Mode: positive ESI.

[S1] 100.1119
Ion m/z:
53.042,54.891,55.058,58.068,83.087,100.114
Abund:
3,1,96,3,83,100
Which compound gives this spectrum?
Composition C6H14N+; not identified further. Retention 17.8 min.

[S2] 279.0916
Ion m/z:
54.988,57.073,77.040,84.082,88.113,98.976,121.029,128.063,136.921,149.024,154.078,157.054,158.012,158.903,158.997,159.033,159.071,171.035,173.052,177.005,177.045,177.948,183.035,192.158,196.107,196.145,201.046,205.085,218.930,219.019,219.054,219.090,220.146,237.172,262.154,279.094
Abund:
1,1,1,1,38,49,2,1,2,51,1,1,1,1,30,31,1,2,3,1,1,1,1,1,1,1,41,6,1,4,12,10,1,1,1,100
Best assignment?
Likely metal adduct ion. Confidence 0.56. Retention 17.9 min.

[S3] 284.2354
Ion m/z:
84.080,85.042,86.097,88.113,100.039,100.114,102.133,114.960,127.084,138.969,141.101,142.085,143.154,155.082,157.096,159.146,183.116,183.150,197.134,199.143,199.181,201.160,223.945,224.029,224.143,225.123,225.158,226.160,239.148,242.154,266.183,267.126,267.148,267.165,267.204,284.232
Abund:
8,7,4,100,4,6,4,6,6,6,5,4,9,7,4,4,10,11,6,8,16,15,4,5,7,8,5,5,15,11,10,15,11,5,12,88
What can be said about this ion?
Fragments with one fitting formula: 155.082 C7H11N2O2+. Retention 18.0 min.

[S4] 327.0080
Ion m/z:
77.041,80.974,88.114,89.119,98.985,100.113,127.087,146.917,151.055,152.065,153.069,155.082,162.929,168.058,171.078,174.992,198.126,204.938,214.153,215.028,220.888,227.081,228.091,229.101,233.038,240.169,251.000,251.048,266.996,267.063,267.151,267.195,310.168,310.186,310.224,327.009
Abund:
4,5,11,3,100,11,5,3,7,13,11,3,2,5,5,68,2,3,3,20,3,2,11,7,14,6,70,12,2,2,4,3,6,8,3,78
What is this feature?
Likely formula C9H18Cl3O4P ([M+H]+, ion C9H19Cl3O4P+). Retention 18.1 min.

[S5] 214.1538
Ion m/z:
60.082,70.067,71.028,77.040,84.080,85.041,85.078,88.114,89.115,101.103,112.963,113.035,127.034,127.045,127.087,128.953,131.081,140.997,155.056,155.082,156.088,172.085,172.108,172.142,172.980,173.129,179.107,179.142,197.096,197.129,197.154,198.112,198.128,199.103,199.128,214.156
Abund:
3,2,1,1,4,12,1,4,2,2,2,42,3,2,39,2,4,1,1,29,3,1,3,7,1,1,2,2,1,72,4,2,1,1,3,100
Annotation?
Tentative composition C10H20N3O2+. Confidence 0.74. Retention 18.0 min.
Annotated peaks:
113.035 = C4H5N2O2+ (C6H15N lost)
127.087 = C6H11N2O+ (C4H9NO lost)
131.081 = C5H11N2O2+ (C5H9N lost)
155.082 = C7H11N2O2+ (C3H9N lost)
172.108 = C7H14N3O2+ (C3H6 lost)
197.129 = C10H17N2O2+ (NH3 lost)
214.156 = C10H20N3O2+ (precursor)

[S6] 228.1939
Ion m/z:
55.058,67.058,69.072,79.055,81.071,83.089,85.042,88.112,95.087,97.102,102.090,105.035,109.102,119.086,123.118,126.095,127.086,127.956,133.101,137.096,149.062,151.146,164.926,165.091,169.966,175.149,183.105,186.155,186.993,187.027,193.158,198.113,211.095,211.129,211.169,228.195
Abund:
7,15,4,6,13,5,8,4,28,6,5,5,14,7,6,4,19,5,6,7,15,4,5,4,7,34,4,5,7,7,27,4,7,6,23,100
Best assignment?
Likely formula C13H25NO2 ([M+H]+, ion C13H26NO2+). Retention 18.3 min.

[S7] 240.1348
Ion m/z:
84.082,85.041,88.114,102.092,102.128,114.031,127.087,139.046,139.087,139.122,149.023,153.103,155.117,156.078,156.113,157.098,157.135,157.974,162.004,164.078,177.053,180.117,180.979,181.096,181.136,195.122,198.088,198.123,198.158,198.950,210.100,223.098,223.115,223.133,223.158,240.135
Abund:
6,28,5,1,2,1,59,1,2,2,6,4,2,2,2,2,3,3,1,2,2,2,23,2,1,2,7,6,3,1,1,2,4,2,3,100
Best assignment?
Precursor loses C3H6 to 198.088. Fragments with one fitting formula: 153.103 C8H13N2O+, 127.087 C6H11N2O+. Retention 17.7 min.

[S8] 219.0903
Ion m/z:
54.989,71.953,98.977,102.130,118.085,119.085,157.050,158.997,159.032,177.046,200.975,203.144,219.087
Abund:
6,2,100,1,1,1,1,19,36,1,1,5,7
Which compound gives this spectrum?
Likely metal adduct ion. Confidence 0.71. Retention 18.1 min.

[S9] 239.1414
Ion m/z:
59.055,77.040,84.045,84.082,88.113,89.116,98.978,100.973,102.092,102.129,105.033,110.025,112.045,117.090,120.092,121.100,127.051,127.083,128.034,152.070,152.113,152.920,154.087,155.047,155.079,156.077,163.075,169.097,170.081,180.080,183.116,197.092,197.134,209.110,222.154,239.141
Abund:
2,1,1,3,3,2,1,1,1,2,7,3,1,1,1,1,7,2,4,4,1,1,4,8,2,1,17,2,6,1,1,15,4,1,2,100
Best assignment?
Fragments with one fitting formula: 102.092 C5H12NO+, 88.113 C5H14N+, 84.045 C4H6NO+. Retention 18.2 min.

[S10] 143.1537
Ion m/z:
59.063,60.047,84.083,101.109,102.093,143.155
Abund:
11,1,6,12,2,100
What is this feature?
Tentative composition C8H19N2+. A better scan would help confirm this. Retention 17.9 min.

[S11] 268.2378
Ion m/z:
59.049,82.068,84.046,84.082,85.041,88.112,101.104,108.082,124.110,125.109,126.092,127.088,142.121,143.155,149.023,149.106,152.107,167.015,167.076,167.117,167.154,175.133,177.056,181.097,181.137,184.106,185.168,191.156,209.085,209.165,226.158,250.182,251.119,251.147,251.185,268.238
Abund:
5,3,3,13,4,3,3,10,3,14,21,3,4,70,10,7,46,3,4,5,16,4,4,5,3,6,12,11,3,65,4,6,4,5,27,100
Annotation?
Precursor loses C3H9N to 209.165. Fragments with one fitting formula: 167.154 C10H19N2+, 143.155 C8H19N2+, 126.092 C7H12NO+, 84.082 C5H10N+, 59.049 C3H7O+. Often a marker: 84.082 (lysine or pipecolate immonium); isomers are possible. Tentative formulas, best first: C15H30N3O+ (score 0.29, explains 50%). Retention 18.0 min.

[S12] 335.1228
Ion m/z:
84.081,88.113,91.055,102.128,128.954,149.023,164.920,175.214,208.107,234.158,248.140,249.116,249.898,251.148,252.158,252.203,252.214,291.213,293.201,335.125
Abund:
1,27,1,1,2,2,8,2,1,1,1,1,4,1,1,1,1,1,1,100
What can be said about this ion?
Tentative composition C19H20NaO4+. Another ion of the same compound would help confirm this. Retention 17.9 min.

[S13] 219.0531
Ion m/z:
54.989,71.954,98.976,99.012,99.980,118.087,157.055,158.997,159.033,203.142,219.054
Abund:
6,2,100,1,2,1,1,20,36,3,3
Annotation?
Likely metal adduct ion. Confidence 0.60. Retention 18.3 min.

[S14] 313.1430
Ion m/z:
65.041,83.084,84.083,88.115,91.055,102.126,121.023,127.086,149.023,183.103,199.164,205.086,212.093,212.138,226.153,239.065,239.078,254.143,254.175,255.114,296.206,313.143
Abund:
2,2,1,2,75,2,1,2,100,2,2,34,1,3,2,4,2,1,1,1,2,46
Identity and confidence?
Likely Benzyl butyl phthalate, CCCCOC(=O)c1ccccc1C(=O)OCc1ccccc1 or a close isomer (C19H20O4, [M+H]+). Class: Benzene and substituted derivatives. Confidence 0.81. Retention 18.0 min.
Annotated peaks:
91.055 = C7H7+
149.023 = C8H5O3+ (C11H16O lost)
205.086 = C12H13O3+ (C7H8O lost)
313.143 = C19H21O4+ (precursor)
Chance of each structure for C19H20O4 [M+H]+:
45% Benzyl butyl phthalate, CCCCOC(=O)c1ccccc1C(=O)OCc1ccccc1
55% none of these

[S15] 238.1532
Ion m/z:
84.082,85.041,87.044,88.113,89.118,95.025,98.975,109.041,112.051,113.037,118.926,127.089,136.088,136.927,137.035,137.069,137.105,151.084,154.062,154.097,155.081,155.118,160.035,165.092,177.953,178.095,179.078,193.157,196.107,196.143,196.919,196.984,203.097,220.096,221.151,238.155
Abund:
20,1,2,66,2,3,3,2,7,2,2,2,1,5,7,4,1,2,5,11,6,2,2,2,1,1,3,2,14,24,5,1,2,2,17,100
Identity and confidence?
Precursor loses C2H2O to 196.143, C3H6 to 196.107. Fragments with one fitting formula: 154.097 C7H12N3O+. Retention 18.2 min.

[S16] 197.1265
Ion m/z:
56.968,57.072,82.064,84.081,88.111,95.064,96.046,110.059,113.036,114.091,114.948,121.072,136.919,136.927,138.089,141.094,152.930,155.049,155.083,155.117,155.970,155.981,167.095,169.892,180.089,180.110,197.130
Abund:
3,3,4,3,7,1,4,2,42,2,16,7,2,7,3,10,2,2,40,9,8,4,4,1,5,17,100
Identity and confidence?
Precursor loses C2H2O to 155.117. Fragments with one fitting formula: 88.111 C5H14N+, 84.081 C5H10N+. Retention 18.0 min.

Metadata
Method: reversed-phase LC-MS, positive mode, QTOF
Run type: pooled QC
Project: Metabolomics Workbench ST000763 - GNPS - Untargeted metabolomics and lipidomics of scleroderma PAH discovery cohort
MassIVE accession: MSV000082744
